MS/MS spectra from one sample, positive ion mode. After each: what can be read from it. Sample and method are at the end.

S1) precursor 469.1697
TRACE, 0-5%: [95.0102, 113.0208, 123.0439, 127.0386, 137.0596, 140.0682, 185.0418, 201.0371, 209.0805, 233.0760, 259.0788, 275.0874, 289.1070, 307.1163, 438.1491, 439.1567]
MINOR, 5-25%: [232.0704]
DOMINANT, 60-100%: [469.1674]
[M+Na]+ of C20H30O11; a weak lead is COc1cc(C=CCO)cc(OC)c1OC(CO)COC1OC(CO)C(O)C(O)C1O or something close to it. RT = 155 s.
Peak assignments: 95.0102 C3H4NaO2+; 113.0208 C3H6NaO3+; 123.0439 C7H7O2+; 127.0386 C6H7O3+; 137.0596 C8H9O2+; 185.0418 C6H10NaO5+; 201.0371 C6H10NaO6+; 209.0805 C11H13O4+; 232.0704 C11H13NaO4+•; 259.0788 C9H16NaO7+; 307.1163 C16H19O6+; 438.1491 C19H27NaO10+•; 439.1567 C19H28NaO10+ (CH2O lost); 469.1674 precursor
Chance of each structure for C20H30O11 [M+Na]+: 0.59 COc1cc(C=CCO)cc(OC)c1OC(CO)COC1OC(CO)C(O)C(O)C1O; 0.41 none of these

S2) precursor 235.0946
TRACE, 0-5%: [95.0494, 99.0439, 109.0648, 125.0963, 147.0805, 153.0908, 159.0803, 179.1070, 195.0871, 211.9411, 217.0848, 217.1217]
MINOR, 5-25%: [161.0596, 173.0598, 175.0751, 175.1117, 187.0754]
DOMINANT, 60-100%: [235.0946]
The ion is C11H16NaO4+. This ion alone may not settle the call. RT = 157 s.
Peak assignments: 95.0494 C6H7O+; 99.0439 C5H7O2+; 109.0648 C7H9O+; 125.0963 C8H13O+; 147.0805 C10H11O+ (CH5NaO3 lost); 153.0908 C9H13O2+ (C2H3NaO2 lost); 159.0803 C11H11O+ (H5NaO3 lost); 161.0596 C10H9O2+ (CH7NaO2 lost); 175.0751 C11H11O2+ (H5NaO2 lost); 235.0946 precursor

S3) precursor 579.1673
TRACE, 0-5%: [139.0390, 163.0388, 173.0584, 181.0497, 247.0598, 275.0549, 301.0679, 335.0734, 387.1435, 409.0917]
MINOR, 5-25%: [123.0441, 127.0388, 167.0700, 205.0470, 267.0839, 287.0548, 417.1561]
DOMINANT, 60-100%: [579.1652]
Ion C25H32NaO14+, likely [M+Na]+ of C25H32O14; structure open. This scan alone may not settle the call. RT = 157 s.
Peak assignments: 123.0441 C7H7O2+; 127.0388 C6H7O3+; 139.0390 C7H7O3+; 163.0388 C9H7O3+; 167.0700 C9H11O3+; 181.0497 C9H9O4+; 205.0470 C9H10NaO4+; 247.0598 C13H11O5+; 267.0839 C11H16NaO6+; 275.0549 C14H11O6+; 287.0548 C15H11O6+; 301.0679 C14H14NaO6+; 335.0734 C14H16NaO8+; 387.1435 C21H23O7+; 409.0917 C22H17O8+; 579.1652 precursor
Chance of each structure for C25H32O14 [M+Na]+: 0.10 COc1cc(C(=O)OCC2OC(Oc3c(OC)cc(C(O)C(O)CO)cc3OC)C(O)C(O)C2O)ccc1O (in silico); 0.90 none of these

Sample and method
Source given for the study: built environment
MS platform: Q Exactive
Surface location: door_handle_labOrOffice
Setting: office building
Method: C18 positive ESI Q Exactive Plus
Material: metal surface swab
Extract: 50% ethanol
Dataset: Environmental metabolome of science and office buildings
